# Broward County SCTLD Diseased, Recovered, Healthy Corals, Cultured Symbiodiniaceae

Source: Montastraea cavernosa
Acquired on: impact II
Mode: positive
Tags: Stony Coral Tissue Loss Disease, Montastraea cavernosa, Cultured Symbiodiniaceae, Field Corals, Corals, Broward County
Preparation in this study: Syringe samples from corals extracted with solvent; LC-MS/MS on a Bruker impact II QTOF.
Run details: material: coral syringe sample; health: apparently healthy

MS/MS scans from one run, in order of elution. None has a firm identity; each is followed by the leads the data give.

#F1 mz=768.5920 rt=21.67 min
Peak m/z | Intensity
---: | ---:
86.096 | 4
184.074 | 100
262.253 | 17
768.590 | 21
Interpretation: The ion is C44H83NO7P+. Class: Glycerophospholipids. (p = 0.94).
Peak formulas, by exact mass: 184.074 C5H15NO4P+; 262.253 C18H32N+; 768.590 C44H83NO7P+ (precursor)

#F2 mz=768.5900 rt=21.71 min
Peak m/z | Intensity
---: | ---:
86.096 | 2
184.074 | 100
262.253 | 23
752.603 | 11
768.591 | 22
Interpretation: Likely the lipid PC O-36:4 (C44H82NO7P, [M+H]+). (p = 0.84).
Peak formulas, by exact mass: 184.074 C5H15NO4P+; 262.253 C18H32N+; 768.591 C44H83NO7P+ (precursor)

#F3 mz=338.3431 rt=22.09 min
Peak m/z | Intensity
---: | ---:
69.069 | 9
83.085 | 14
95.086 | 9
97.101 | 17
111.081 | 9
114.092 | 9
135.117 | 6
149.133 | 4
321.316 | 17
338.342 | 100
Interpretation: Likely formula C22H43NO ([M+H]+, ion C22H44NO+). (p = 0.94).
Peak formulas, by exact mass: 69.069 C5H9+; 83.085 C6H11+; 95.086 C7H11+; 97.101 C7H13+; 111.081 C7H11O+; 114.092 C6H12NO+; 135.117 C10H15+; 149.133 C11H17+; 321.316 C22H41O+ (loss of NH3); 338.342 C22H44NO+ (precursor)

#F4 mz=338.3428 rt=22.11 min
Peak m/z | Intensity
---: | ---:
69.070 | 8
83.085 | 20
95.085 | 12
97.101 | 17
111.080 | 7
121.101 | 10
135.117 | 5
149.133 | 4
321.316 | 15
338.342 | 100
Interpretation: A weak lead: FA 22:1 amide, C22H43NO, [M+H]+. (p = 0.54).
Peak formulas, by exact mass: 69.070 C5H9+; 83.085 C6H11+; 95.085 C7H11+; 97.101 C7H13+; 111.080 C7H11O+; 121.101 C9H13+; 135.117 C10H15+; 321.316 C22H41O+ (loss of NH3); 338.342 C22H44NO+ (precursor)

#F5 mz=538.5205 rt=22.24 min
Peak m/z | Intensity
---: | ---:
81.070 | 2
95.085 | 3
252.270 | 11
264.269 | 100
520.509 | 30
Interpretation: A weak lead: Cer 34:1;O2, C34H67NO3, [M+H]+. (p = 0.65).
Peak formulas, by exact mass: 264.269 C18H34N+; 520.509 C34H66NO2+ (loss of H2O)

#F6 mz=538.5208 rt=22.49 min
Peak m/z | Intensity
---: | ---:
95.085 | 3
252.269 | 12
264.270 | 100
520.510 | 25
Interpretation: A weak lead: Cer 34:1;O2, C34H67NO3, [M+H]+. (p = 0.65).
Peak formulas, by exact mass: 252.269 C17H34N+; 264.270 C18H34N+; 520.510 C34H66NO2+ (loss of H2O)

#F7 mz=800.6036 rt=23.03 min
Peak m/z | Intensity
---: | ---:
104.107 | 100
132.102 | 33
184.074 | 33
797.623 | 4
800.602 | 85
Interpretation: Low-mass fragments fit 132.102 C6H14NO2+, 104.107 C5H14NO+.

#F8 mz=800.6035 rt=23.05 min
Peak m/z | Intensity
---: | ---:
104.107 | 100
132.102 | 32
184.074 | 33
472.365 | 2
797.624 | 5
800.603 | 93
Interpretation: Low-mass fragments fit 132.102 C6H14NO2+, 104.107 C5H14NO+.

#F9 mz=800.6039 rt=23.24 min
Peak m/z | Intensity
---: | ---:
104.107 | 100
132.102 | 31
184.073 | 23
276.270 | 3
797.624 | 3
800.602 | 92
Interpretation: Tentative composition C48H82NO8+.
Peak formulas, by exact mass: 104.107 C5H14NO+; 132.102 C6H14NO2+; 184.073 C9H12O4+•; 800.602 C48H82NO8+ (precursor)

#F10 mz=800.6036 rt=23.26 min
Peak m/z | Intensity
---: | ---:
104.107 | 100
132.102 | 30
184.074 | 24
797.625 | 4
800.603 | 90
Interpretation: Tentative composition C48H82NO8+.
Peak formulas, by exact mass: 104.107 C5H14NO+; 132.102 C6H14NO2+; 184.074 C9H12O4+•; 800.603 C48H82NO8+ (precursor)

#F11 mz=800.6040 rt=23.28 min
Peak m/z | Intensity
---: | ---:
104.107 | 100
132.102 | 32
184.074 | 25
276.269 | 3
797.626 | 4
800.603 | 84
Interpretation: Tentative composition C48H82NO8+.
Peak formulas, by exact mass: 104.107 C5H14NO+; 132.102 C6H14NO2+; 800.603 C48H82NO8+ (precursor)

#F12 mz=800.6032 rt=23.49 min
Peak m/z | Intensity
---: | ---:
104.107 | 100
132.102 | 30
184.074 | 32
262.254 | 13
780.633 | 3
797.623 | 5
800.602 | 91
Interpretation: Low-mass fragments fit 132.102 C6H14NO2+, 104.107 C5H14NO+.

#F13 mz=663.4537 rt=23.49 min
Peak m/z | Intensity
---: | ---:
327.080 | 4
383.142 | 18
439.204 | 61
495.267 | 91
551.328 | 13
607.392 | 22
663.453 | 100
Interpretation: Likely Tris(2,4-di-tert-butylphenyl)phosphate, CC(C)(C)c1ccc(OP(=O)(Oc2ccc(C(C)(C)C)cc2C(C)(C)C)Oc2ccc(C(C)(C)C)cc2C(C)(C)C)c(C(C)(C)C)c1 (C42H63O4P, [M+H]+). Class: Organic phosphoric acids and derivatives. (p = 0.77).
Peak formulas, by exact mass: 383.142 C22H24O4P+; 439.204 C26H32O4P+; 495.267 C30H40O4P+; 551.328 C34H48O4P+; 607.392 C38H56O4P+ (loss of C4H8); 663.453 C42H64O4P+ (precursor)
Structure candidates for C42H63O4P [M+H]+, most likely first: Tris(2,4-di-tert-butylphenyl)phosphate, CC(C)(C)c1ccc(OP(=O)(Oc2ccc(C(C)(C)C)cc2C(C)(C)C)Oc2ccc(C(C)(C)C)cc2C(C)(C)C)c(C(C)(C)C)c1 (0.77); tris(3,5-ditert-butylphenyl) phosphate, CC(C)(C)c1cc(OP(=O)(Oc2cc(C(C)(C)C)cc(C(C)(C)C)c2)Oc2cc(C(C)(C)C)cc(C(C)(C)C)c2)cc(C(C)(C)C)c1 (0.04); none of these (0.19)

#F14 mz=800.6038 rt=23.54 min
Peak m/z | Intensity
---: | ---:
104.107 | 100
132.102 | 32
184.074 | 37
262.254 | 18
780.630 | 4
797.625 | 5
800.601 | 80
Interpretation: Low-mass fragments fit 132.102 C6H14NO2+, 104.107 C5H14NO+.
